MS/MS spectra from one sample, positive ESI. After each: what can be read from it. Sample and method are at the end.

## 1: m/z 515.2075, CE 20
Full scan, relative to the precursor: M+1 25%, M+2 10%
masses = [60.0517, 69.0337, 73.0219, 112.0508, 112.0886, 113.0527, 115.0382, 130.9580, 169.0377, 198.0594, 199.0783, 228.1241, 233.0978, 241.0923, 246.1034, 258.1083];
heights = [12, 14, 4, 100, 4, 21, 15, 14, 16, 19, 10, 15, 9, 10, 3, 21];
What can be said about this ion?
By mass alone: 115.0382 C5H7O3+, 69.0337 C4H5O+. No confident formula. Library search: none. RT 3.8 min.

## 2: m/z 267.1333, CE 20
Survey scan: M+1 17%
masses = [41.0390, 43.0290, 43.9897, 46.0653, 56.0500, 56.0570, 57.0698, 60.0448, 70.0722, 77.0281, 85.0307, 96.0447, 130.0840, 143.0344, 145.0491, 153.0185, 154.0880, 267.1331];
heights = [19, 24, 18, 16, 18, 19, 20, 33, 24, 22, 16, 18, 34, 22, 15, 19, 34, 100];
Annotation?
By mass alone: 145.0491 C6H9O4+, 57.0698 C4H9+, 46.0653 C2H8N+, 41.0390 C3H5+. No confident formula. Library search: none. RT 3.8 min.

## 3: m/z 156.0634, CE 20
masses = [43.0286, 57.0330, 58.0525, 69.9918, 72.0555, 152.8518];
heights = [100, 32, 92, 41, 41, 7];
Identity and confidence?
By mass alone: 57.0330 C3H5O+. No confident formula. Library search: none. RT 3.8 min.

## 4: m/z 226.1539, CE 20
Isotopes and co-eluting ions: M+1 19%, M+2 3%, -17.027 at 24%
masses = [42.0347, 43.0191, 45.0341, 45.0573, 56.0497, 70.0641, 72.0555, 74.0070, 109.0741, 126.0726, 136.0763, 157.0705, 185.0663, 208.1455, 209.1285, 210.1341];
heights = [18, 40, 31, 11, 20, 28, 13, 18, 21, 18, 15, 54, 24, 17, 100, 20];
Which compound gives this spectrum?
Best ion formula, uncertain: C11H20N3O2+. This scan alone may not settle the call. RT 3.8 min.

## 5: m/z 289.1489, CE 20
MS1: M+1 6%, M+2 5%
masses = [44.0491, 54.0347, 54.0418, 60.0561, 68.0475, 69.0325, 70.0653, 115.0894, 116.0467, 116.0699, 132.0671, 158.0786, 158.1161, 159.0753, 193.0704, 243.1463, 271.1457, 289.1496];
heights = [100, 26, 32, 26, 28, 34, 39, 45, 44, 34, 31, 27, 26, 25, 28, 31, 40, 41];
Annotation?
By mass alone: 159.0753 C6H11N2O3+, 116.0699 C5H10NO2+, 70.0653 C4H8N+, 44.0491 C2H6N+. No confident formula. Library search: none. RT 3.8 min.

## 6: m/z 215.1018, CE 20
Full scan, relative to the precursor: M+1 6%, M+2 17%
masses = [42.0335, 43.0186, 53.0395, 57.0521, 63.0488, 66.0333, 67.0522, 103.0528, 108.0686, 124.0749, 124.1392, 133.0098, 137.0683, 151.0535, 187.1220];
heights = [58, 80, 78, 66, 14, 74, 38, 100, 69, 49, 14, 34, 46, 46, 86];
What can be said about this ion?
By mass alone: 124.0749 C7H10NO+, 66.0333 C4H4N+, 42.0335 C2H4N+. No confident formula. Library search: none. RT 3.9 min.

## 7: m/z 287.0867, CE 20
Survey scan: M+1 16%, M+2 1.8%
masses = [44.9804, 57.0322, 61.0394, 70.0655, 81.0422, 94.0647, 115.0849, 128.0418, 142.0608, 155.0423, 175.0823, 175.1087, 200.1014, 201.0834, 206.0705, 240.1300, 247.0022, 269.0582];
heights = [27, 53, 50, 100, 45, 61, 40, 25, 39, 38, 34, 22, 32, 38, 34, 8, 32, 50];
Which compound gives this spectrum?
By mass alone: 142.0608 C5H8N3O2+, 94.0647 C6H8N+, 70.0655 C4H8N+. No confident formula. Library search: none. RT 3.9 min.

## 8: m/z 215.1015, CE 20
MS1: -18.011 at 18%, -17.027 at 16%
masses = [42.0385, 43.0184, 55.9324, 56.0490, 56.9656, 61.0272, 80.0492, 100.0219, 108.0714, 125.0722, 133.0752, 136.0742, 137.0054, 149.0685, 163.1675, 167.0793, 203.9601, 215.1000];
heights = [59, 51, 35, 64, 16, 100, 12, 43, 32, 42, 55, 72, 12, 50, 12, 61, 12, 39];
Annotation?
By mass alone: 80.0492 C5H6N+, 56.0490 C3H6N+. No confident formula. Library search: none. RT 3.9 min.

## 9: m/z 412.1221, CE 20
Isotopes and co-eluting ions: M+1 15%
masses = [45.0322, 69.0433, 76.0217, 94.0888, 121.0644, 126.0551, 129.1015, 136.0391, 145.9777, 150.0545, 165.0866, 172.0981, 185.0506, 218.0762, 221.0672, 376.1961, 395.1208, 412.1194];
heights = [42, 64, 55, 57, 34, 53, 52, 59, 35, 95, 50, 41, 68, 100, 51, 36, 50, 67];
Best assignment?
By mass alone: 129.1015 C6H13N2O+, 126.0551 C6H8NO2+, 121.0644 C8H9O+. No confident formula. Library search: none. RT 3.9 min.

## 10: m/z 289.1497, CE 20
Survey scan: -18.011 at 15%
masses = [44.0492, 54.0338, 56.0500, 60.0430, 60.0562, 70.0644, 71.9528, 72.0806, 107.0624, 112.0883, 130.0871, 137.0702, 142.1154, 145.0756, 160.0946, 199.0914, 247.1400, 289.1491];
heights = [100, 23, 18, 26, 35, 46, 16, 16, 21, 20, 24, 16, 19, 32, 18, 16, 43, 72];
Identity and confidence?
Neutral losses: C2H2O to 247.1400. By mass alone: 145.0756 C9H9N2+, 137.0702 C7H9N2O+, 72.0806 C4H10N+, 70.0644 C4H8N+, 54.0338 C3H4N+, 44.0492 C2H6N+. Tentative formulas, best first: C11H21N4O5+ (score 0.18, explains 66%). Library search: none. RT 3.9 min.

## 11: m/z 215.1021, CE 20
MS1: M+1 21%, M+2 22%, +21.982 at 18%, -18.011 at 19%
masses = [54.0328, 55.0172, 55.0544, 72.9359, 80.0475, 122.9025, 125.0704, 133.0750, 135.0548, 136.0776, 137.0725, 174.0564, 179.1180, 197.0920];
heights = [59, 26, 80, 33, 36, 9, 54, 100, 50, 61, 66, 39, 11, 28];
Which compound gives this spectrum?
Neutral losses: H2O to 197.0920. By mass alone: 125.0704 C6H9N2O+, 55.0544 C4H7+, 55.0172 C3H3O+. No confident formula. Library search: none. RT 3.9 min.

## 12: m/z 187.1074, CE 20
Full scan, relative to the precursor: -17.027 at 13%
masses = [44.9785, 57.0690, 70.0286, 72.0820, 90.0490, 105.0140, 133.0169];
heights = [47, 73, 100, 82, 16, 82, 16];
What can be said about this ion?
Ion formula C8H15N2O3+; adduct and structure open. This scan alone may not settle the call. RT 3.9 min.

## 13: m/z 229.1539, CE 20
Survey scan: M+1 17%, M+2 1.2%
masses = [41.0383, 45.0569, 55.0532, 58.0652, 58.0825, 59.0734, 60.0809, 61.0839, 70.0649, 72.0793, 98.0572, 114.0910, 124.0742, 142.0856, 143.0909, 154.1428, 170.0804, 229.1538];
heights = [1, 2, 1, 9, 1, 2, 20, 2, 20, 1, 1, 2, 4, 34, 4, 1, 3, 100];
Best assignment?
Tentatively Tmap, CC(C(=O)N1CCCC1C(=O)[O-])[N+](C)(C)C (C11H21N2O3, [M]+). Likely class: Carboxylic acids and derivatives. (p = 0.69). RT 3.9 min.
Chance of each structure for C11H20N2O3 [M]+: Tmap, CC(C(=O)N1CCCC1C(=O)[O-])[N+](C)(C)C 0.69; not listed 0.31
Fragment ions: 229.1538 precursor; 170.0804 C8H12NO3+ loss of C3H9N; 142.0856 C7H12NO2+ loss of C4H9NO; 124.0742 C7H10NO+ loss of C4H11NO2; 114.0910 C6H12NO+ loss of C5H9NO2; 70.0649 C4H8N+ loss of C7H13NO3; 60.0809 C3H10N+ loss of C8H11NO3; 58.0652 C3H8N+ loss of C8H13NO3

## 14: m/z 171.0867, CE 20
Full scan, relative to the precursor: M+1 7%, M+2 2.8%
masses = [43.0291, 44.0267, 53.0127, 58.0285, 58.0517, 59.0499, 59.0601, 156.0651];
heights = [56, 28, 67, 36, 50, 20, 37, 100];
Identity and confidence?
Best ion formula, uncertain: C6H11N4O2+. (p = 0.65). RT 3.9 min.
Fragment ions: 59.0601 C2H7N2+ loss of C4H4N2O2; 59.0499 C3H7O+ loss of C3H4N4O; 58.0285 C2H4NO+ loss of C4H7N3O; 53.0127 C2HN2+ loss of C4H10N2O2

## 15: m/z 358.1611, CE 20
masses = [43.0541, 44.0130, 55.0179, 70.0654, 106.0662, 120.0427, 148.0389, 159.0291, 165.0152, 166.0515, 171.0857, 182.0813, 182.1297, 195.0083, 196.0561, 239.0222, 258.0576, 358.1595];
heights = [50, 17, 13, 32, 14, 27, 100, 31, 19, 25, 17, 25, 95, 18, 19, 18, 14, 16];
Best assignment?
Neutral losses: C6H8O6 to 182.1297. By mass alone: 70.0654 C4H8N+, 55.0179 C3H3O+, 43.0541 C3H7+. No confident formula. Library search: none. RT 3.9 min.

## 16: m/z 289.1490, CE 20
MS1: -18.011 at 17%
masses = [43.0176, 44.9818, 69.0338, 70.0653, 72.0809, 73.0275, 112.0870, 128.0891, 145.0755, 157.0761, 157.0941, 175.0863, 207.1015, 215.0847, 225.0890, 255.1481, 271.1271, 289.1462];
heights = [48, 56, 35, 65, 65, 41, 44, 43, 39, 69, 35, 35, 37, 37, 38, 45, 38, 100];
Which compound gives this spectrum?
Possibly a dimer of the ion at 145.0755. By mass alone: 145.0755 C9H9N2+, 72.0809 C4H10N+, 70.0653 C4H8N+, 69.0338 C4H5O+, 43.0176 C2H3O+. No confident formula. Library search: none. RT 3.9 min.

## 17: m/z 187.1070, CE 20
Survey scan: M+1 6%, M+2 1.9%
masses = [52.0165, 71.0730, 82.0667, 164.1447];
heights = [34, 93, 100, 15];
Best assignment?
Ion formula C8H15N2O3+; adduct and structure open. This scan alone may not settle the call. RT 3.9 min.

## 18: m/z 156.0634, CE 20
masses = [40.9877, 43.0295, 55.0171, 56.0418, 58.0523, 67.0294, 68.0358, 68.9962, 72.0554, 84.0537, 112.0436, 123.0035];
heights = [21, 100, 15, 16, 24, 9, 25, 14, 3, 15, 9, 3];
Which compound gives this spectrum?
By mass alone: 55.0171 C3H3O+. No confident formula. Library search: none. RT 3.9 min.

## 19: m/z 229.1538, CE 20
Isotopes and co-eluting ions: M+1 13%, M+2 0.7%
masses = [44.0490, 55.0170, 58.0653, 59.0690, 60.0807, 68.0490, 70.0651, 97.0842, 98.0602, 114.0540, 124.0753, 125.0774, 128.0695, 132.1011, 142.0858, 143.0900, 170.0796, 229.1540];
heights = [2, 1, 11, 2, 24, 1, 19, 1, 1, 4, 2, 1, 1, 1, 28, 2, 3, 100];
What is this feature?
Tentatively Tmap, CC(C(=O)N1CCCC1C(=O)[O-])[N+](C)(C)C (C11H21N2O3, [M]+). Likely class: Carboxylic acids and derivatives. (p = 0.69). RT 3.9 min.
Chance of each structure for C11H20N2O3 [M]+: Tmap, CC(C(=O)N1CCCC1C(=O)[O-])[N+](C)(C)C 0.69; not listed 0.31
Fragment ions: 229.1540 precursor; 170.0796 C8H12NO3+ loss of C3H9N; 142.0858 C7H12NO2+ loss of C4H9NO; 124.0753 C7H10NO+ loss of C4H11NO2; 114.0540 C5H8NO2+ loss of C6H13NO; 70.0651 C4H8N+ loss of C7H13NO3; 60.0807 C3H10N+ loss of C8H11NO3; 58.0653 C3H8N+ loss of C8H13NO3; 55.0170 C3H3O+ loss of C8H18N2O2; 44.0490 C2H6N+ loss of C9H15NO3

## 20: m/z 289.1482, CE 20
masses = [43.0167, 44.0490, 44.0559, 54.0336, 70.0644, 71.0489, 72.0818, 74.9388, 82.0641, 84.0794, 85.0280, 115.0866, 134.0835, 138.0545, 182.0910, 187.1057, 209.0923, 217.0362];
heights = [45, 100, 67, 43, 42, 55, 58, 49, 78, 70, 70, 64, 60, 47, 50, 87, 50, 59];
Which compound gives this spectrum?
By mass alone: 115.0866 C5H11N2O+, 85.0280 C4H5O2+, 71.0489 C4H7O+, 70.0644 C4H8N+, 54.0336 C3H4N+, 44.0490 C2H6N+. No confident formula. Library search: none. RT 3.9 min.

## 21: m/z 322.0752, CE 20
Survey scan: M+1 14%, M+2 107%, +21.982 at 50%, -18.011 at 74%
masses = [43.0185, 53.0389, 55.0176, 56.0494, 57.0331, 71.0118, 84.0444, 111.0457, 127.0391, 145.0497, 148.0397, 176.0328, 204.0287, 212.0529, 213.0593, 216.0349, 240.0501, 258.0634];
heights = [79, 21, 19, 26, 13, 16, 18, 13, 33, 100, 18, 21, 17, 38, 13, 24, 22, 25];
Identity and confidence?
C11H16NO10+; most likely C11H15NO10 as [M+H]+. No structure assigned. Likely class: Carboxylic acids and derivatives. This scan alone may not settle the call. (p = 0.92). RT 3.9 min.
Chance of each structure for C11H15NO10 [M+H]+: O=C(O)CCC(NC(=O)CC(O)(CC(=O)O)C(=O)O)C(=O)O 0.09; O=C(O)CCC(NC(=O)C(O)(CC(=O)O)CC(=O)O)C(=O)O 0.06; not listed 0.85
Fragment ions: 240.0501 C10H10NO6+ loss of CH6O4; 216.0349 C4H10NO9+ loss of C7H6O; 204.0287 C10H6NO4+ loss of CH10O6; 176.0328 C9H6NO3+ loss of C2H10O7; 148.0397 C8H6NO2+ loss of C3H10O8; 145.0497 C6H9O4+ loss of C5H7NO6; 127.0391 C6H7O3+ loss of C5H9NO7; 84.0444 C4H6NO+; 71.0118 C3H3O2+; 57.0331 C3H5O+; 56.0494 C3H6N+; 55.0176 C3H3O+; 53.0389 C4H5+; 43.0185 C2H3O+

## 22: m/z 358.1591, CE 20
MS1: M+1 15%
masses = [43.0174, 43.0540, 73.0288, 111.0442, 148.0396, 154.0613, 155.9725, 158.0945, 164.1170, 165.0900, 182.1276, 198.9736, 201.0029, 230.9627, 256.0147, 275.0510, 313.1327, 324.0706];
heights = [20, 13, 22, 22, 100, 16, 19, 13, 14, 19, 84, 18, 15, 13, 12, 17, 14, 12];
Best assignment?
Neutral losses: C6H8O6 to 182.1276. By mass alone: 164.1170 C9H14N3+, 111.0442 C6H7O2+, 43.0540 C3H7+, 43.0174 C2H3O+. No confident formula. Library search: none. RT 3.9 min.

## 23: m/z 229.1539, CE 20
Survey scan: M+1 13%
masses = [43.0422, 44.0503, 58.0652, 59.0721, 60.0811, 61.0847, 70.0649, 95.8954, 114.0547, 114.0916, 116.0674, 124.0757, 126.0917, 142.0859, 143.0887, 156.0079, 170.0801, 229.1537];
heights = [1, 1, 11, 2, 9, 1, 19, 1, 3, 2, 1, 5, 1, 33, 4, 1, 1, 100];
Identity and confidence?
Tentatively Tmap, CC(C(=O)N1CCCC1C(=O)[O-])[N+](C)(C)C (C11H21N2O3, [M]+). Likely class: Carboxylic acids and derivatives. (p = 0.69). RT 3.9 min.
Chance of each structure for C11H20N2O3 [M]+: Tmap, CC(C(=O)N1CCCC1C(=O)[O-])[N+](C)(C)C 0.69; not listed 0.31
Fragment ions: 229.1537 precursor; 142.0859 C7H12NO2+ loss of C4H9NO; 124.0757 C7H10NO+ loss of C4H11NO2; 114.0916 C6H12NO+ loss of C5H9NO2; 114.0547 C5H8NO2+ loss of C6H13NO; 70.0649 C4H8N+ loss of C7H13NO3; 60.0811 C3H10N+ loss of C8H11NO3; 58.0652 C3H8N+ loss of C8H13NO3

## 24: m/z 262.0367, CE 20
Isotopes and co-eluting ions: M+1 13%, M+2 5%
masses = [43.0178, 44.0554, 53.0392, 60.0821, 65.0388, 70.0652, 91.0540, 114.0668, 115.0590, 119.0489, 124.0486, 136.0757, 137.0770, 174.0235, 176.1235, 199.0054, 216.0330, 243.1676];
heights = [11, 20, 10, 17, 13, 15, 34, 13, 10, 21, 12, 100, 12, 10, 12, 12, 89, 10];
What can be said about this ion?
[M+H]+ of C9H11NO6S, probably tyrosine O-sulfate, NC(Cc1ccc(OS(=O)(=O)O)cc1)C(=O)O. Likely class: Carboxylic acids and derivatives. (p = 0.70). RT 3.9 min.
Chance of each structure for C9H11NO6S [M+H]+: tyrosine O-sulfate, NC(Cc1ccc(OS(=O)(=O)O)cc1)C(=O)O 0.70; N-sulfotyrosine, O=C(O)C(Cc1ccc(O)cc1)NS(=O)(=O)O 0.03; not listed 0.27
Fragment ions: 199.0054 C8H7O4S+ loss of CH5NO2; 136.0757 C8H10NO+ tyrosine immonium; 119.0489 C8H7O+ loss of CH5NO5S; 91.0540 C7H7+ benzyl/tropylium; 70.0652 C4H8N+ loss of C5H4O6S; 65.0388 C5H5+ loss of C4H7NO6S; 53.0392 C4H5+; 43.0178 C2H3O+

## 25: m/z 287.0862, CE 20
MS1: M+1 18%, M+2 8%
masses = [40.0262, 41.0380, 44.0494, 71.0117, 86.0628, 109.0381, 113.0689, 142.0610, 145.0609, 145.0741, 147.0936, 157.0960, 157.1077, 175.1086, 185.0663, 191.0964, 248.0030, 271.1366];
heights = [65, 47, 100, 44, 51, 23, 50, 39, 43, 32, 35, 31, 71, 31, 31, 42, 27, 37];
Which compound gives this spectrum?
By mass alone: 44.0494 C2H6N+, 41.0380 C3H5+. No confident formula. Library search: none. RT 3.9 min.

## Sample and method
Species: Homo sapiens
Instrument: Bruker TIMS tof MS
This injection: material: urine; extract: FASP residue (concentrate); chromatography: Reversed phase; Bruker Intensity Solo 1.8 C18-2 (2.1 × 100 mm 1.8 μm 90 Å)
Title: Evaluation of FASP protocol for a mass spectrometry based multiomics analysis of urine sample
